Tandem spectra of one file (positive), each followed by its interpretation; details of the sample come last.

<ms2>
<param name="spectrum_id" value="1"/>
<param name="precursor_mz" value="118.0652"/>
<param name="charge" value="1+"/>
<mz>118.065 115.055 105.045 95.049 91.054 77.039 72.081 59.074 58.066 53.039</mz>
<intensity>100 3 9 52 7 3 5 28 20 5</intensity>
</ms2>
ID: Composition C8H8N+; not identified further. Eluted at 4.9 min.

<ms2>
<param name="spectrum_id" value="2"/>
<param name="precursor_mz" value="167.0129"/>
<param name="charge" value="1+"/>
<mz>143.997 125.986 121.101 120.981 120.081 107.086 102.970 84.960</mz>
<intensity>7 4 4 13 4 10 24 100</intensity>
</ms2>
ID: Reads as inorganic or metal-containing ion. (p = 0.80). Eluted at 5.0 min.

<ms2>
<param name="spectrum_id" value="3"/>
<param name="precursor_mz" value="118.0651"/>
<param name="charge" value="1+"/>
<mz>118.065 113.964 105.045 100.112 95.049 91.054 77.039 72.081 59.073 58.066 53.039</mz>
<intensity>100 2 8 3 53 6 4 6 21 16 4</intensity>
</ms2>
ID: Composition C8H8N+; not identified further. Eluted at 5.4 min.

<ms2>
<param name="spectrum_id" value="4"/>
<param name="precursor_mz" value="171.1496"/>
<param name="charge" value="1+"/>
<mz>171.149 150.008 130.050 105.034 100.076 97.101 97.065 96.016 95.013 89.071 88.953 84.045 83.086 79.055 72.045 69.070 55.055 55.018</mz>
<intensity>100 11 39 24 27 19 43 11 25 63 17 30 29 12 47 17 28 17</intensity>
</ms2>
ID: Ion C9H19N2O+, likely [M+H]+ of C9H18N2O; structure open. (p = 0.78). Eluted at 5.1 min.
Peak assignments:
55.018 = C3H3O+ (C6H16N2 lost)
55.055 = C4H7+ (C5H12N2O lost)
69.070 = C5H9+ (C4H10N2O lost)
72.045 = C3H6NO+ (C6H13N lost)
79.055 = C6H7+ (C3H12N2O lost)
83.086 = C6H11+ (C3H8N2O lost)
84.045 = C4H6NO+ (C5H13N lost)
89.071 = C3H9N2O+ (C6H10 lost)
97.065 = C6H9O+ (C3H10N2 lost)
97.101 = C7H13+ (C2H6N2O lost)
100.076 = C5H10NO+ (C4H9N lost)
171.149 = C9H19N2O+ precursor

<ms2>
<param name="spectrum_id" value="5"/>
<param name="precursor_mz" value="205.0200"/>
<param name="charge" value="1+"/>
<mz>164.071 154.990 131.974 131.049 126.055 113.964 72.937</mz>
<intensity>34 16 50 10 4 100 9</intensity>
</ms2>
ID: Reads as inorganic or metal-containing ion. A better scan would help confirm this. (p = 0.78). Eluted at 5.4 min.

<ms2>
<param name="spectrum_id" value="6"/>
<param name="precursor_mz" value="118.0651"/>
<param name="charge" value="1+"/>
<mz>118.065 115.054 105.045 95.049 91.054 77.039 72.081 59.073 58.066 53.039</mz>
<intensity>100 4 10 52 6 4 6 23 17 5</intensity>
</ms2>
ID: Composition C8H8N+; not identified further. Eluted at 5.2 min.

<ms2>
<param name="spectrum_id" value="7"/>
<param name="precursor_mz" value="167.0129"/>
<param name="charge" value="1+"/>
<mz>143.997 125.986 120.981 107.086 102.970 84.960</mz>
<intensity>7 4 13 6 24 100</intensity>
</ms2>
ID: Reads as inorganic or metal-containing ion. (p = 0.80). Eluted at 4.9 min.

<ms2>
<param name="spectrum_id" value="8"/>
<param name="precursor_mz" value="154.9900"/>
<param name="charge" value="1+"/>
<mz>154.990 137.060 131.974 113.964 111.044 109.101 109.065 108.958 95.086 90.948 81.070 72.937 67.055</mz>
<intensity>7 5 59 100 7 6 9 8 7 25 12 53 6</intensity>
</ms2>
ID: Reads as iron adduct ion (FeC4H7N2O+). (p = 0.96). Eluted at 5.1 min.

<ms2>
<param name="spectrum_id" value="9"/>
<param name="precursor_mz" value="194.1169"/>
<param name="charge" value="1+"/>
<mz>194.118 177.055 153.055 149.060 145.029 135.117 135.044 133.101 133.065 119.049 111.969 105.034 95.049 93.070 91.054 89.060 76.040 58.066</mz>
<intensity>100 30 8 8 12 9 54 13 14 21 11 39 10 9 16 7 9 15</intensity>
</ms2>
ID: Tentative composition C11H16NO2+. (p = 0.57). Eluted at 5.1 min.
Peak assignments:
58.066 = C3H8N+ (C8H8O2 lost)
76.040 = C2H6NO2+ (C9H10 lost)
91.054 = C7H7+ (C4H9NO2 lost)
93.070 = C7H9+ (C4H7NO2 lost)
95.049 = C6H7O+ (C5H9NO lost)
105.034 = C7H5O+ (C4H11NO lost)
119.049 = C8H7O+ (C3H9NO lost)
133.065 = C9H9O+ (C2H7NO lost)
133.101 = C10H13+ (CH3NO2 lost)
135.044 = C8H7O2+ (C3H9N lost)
135.117 = C10H15+ (CHNO2 lost)
149.060 = C9H9O2+ (C2H7N lost)
194.118 = C11H16NO2+ precursor

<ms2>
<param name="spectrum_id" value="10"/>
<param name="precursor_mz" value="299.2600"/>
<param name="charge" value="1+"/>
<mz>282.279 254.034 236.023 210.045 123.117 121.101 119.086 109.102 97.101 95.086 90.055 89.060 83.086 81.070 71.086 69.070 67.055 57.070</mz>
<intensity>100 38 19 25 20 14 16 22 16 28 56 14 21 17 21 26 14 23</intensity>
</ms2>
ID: Composition C18H35O3+; not identified further. (p = 0.93). Eluted at 5.2 min.
Peak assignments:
57.070 = C4H9+
67.055 = C5H7+
69.070 = C5H9+
71.086 = C5H11+
81.070 = C6H9+
83.086 = C6H11+
95.086 = C7H11+
97.101 = C7H13+
109.102 = C8H13+ (C10H22O3 lost)
119.086 = C9H11+ (C9H24O3 lost)
121.101 = C9H13+ (C9H22O3 lost)
123.117 = C9H15+ (C9H20O3 lost)

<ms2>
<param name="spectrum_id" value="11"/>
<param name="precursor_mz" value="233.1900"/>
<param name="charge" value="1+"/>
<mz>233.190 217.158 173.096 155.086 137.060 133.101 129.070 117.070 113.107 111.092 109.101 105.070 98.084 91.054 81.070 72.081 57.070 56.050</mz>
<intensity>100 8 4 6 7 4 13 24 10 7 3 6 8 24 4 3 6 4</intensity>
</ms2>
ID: Tentative composition C16H25O+. (p = 0.58). Eluted at 5.0 min.
Peak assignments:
57.070 = C4H9+ (C12H16O lost)
81.070 = C6H9+ (C10H16O lost)
91.054 = C7H7+ (C9H18O lost)
105.070 = C8H9+ (C8H16O lost)
109.101 = C8H13+ (C8H12O lost)
117.070 = C9H9+ (C7H16O lost)
133.101 = C10H13+ (C6H12O lost)
217.158 = C15H21O+ (CH4 lost)
233.190 = C16H25O+ precursor

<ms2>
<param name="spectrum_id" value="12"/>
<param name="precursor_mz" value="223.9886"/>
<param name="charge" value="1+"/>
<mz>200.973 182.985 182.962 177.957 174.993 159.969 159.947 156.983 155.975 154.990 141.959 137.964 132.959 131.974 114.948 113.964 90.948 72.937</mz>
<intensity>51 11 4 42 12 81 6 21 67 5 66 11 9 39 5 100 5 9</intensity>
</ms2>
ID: Reads as inorganic or metal-containing ion. (p = 0.80). Eluted at 5.4 min.

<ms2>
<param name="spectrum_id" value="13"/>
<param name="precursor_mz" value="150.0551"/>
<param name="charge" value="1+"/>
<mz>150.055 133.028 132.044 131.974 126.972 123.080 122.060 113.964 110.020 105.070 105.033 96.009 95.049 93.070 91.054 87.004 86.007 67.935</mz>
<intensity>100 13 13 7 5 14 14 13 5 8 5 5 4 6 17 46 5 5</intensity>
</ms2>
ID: Composition C8H8NO2+; not identified further. Eluted at 5.1 min.

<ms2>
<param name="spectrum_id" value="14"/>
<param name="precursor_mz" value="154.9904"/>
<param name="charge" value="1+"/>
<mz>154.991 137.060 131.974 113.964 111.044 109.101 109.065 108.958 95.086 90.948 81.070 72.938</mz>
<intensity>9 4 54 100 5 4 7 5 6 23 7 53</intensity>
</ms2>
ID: Reads as inorganic or metal-containing ion. (p = 0.80). Eluted at 5.5 min.

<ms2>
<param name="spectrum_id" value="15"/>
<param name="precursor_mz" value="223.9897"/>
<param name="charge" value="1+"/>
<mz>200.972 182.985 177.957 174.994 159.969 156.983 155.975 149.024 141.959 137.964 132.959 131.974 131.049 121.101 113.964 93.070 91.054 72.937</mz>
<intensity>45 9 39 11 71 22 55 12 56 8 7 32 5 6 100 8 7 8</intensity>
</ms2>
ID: Reads as inorganic or metal-containing ion. (p = 0.80). Eluted at 5.1 min.

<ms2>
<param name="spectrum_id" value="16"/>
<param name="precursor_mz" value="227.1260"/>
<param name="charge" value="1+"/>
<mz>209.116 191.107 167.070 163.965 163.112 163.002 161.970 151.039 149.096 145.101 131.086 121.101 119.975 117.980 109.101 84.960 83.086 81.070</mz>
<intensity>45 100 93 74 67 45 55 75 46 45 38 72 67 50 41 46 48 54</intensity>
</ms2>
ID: Precursor loses H2O to 209.116. Small ions: 121.101 C9H13+, 83.086 C6H11+. Eluted at 5.0 min.

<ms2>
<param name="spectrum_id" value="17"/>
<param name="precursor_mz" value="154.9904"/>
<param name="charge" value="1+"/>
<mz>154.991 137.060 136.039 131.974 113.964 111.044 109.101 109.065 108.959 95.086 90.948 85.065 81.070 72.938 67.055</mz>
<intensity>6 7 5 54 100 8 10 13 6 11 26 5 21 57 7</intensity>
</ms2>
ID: Reads as inorganic or metal-containing ion. (p = 0.80). Eluted at 4.9 min.

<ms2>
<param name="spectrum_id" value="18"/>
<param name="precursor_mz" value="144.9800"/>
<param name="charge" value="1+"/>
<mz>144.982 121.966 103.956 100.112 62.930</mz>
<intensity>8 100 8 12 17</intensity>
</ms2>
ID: Reads as inorganic or metal-containing ion. A better scan would help confirm this. (p = 0.76). Eluted at 5.2 min.

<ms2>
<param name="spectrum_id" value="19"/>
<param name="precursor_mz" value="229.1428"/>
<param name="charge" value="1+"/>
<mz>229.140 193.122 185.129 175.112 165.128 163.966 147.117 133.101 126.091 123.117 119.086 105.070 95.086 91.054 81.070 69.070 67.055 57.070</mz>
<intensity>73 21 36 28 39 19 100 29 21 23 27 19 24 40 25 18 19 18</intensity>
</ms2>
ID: Precursor loses 2 H2O to 193.122, 3 H2O to 175.112, CH2O2 + H2O to 165.128. Small ions: 165.128 C11H17O+, 123.117 C9H15+, 95.086 C7H11+, 81.070 C6H9+, 69.070 C5H9+, 67.055 C5H7+, 57.070 C4H9+. Eluted at 5.2 min.

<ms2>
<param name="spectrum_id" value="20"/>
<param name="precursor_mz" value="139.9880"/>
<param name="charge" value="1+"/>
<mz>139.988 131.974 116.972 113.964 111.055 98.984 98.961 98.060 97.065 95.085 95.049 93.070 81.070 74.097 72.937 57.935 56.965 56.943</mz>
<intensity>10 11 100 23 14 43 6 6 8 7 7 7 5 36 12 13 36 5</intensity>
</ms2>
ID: Reads as inorganic or metal-containing ion. A better scan would help confirm this. (p = 0.78). Eluted at 5.2 min.

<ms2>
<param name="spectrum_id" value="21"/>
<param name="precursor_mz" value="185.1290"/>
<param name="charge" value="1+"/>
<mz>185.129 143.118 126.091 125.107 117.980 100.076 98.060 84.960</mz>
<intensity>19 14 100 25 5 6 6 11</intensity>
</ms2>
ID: Tentatively N-[3-(2-oxopyrrolidin-1-yl)propyl]acetamide, CC(=O)NCCCN1CCCC1=O (C9H16N2O2, [M+H]+). (p = 0.50). Eluted at 4.9 min.
Peak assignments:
98.060 = C5H8NO+ (C4H9NO lost)
100.076 = C5H10NO+ (C4H7NO lost)
125.107 = C7H13N2+ (C2H4O2 lost)
126.091 = C7H12NO+ (C2H5NO lost)
143.118 = C7H15N2O+ (C2H2O lost)
185.129 = C9H17N2O2+ precursor
Candidates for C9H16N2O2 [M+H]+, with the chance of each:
0.50 N-[3-(2-oxopyrrolidin-1-yl)propyl]acetamide, CC(=O)NCCCN1CCCC1=O
0.50 none of these

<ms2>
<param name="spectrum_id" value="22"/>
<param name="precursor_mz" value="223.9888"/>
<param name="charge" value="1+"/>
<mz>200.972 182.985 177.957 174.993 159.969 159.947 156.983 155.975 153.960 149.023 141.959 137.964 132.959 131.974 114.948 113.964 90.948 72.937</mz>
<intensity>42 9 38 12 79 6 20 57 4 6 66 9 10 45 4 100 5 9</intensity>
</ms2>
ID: Reads as inorganic or metal-containing ion. (p = 0.80). Eluted at 5.2 min.

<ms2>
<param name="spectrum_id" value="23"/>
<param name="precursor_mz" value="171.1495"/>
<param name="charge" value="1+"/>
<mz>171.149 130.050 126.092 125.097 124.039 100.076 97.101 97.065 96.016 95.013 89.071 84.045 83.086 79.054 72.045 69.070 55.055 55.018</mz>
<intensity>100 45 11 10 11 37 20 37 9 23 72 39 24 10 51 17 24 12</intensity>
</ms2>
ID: Ion C9H19N2O+, likely [M+H]+ of C9H18N2O; structure open. (p = 0.87). Eluted at 5.2 min.
Peak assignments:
55.018 = C3H3O+ (C6H16N2 lost)
55.055 = C4H7+ (C5H12N2O lost)
69.070 = C5H9+ (C4H10N2O lost)
72.045 = C3H6NO+ (C6H13N lost)
79.054 = C6H7+ (C3H12N2O lost)
83.086 = C6H11+ (C3H8N2O lost)
84.045 = C4H6NO+ (C5H13N lost)
89.071 = C3H9N2O+ (C6H10 lost)
97.065 = C6H9O+ (C3H10N2 lost)
97.101 = C7H13+ (C2H6N2O lost)
100.076 = C5H10NO+ (C4H9N lost)
125.097 = C8H13O+ (CH6N2 lost)
126.092 = C7H12NO+ (C2H7N lost)
171.149 = C9H19N2O+ precursor
Candidates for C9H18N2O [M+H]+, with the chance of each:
0.13 3-Cyclohexyl-1,1-dimethylurea, CN(C)C(=O)NC1CCCCC1
0.87 none of these

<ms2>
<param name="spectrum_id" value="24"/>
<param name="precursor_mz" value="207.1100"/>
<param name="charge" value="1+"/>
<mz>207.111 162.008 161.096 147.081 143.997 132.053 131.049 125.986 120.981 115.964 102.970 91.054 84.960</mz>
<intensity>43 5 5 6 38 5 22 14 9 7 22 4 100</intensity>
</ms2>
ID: Tentative composition C9H16N2NaO2+. Another ion of the same compound would help confirm this. Much of the strong signal is not assigned to this ion. Eluted at 5.0 min.

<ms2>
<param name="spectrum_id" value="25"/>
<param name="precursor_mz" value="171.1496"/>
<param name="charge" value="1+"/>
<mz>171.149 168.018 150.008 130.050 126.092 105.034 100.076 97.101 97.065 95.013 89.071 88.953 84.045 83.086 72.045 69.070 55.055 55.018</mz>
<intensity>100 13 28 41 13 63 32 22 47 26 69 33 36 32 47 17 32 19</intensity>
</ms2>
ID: Ion C9H19N2O+, likely [M+H]+ of C9H18N2O; structure open. A better scan would help confirm this. (p = 0.86). Eluted at 4.9 min.
Peak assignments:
55.018 = C3H3O+ (C6H16N2 lost)
55.055 = C4H7+ (C5H12N2O lost)
69.070 = C5H9+ (C4H10N2O lost)
72.045 = C3H6NO+ (C6H13N lost)
83.086 = C6H11+ (C3H8N2O lost)
84.045 = C4H6NO+ (C5H13N lost)
89.071 = C3H9N2O+ (C6H10 lost)
97.065 = C6H9O+ (C3H10N2 lost)
97.101 = C7H13+ (C2H6N2O lost)
100.076 = C5H10NO+ (C4H9N lost)
126.092 = C7H12NO+ (C2H7N lost)
171.149 = C9H19N2O+ precursor

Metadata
Mass spectrometer: Q Exactive
Study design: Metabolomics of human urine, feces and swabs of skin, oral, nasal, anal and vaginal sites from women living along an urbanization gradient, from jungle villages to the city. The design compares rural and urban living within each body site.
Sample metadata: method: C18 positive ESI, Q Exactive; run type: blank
Dataset: Amerindians UrbanizationGradient
Accession: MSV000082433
